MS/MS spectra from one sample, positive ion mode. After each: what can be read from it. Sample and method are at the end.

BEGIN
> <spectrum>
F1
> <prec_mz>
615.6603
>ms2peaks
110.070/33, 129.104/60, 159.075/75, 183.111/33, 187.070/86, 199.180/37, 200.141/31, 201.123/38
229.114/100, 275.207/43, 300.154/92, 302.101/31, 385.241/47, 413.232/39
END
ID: Unassigned. RT 5.5 min.

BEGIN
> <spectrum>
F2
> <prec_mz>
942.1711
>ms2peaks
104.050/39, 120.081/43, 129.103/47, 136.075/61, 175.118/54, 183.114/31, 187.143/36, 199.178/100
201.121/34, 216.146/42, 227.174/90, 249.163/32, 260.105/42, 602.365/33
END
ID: Fragments with one fitting formula: 120.081 C8H10N+, 104.050 C7H6N+. Commonly read as 120.081 (phenylalanine immonium), though other structures fit. RT 5.6 min.

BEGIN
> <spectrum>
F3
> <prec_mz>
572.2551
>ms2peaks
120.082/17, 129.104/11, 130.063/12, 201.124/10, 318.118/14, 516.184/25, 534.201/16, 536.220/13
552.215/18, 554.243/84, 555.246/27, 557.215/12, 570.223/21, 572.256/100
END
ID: Mass differences fit H2O to 554.243. Fragments with one fitting formula: 120.082 C8H10N+. Commonly read as 120.082 (phenylalanine immonium), though other structures fit. RT 5.6 min.

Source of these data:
Acquired on: maXis
Preparation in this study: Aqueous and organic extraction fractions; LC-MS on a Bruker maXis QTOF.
Sample metadata: run type: pooled QC
Project: Mouse dataset
Tags: Mouse
Accession: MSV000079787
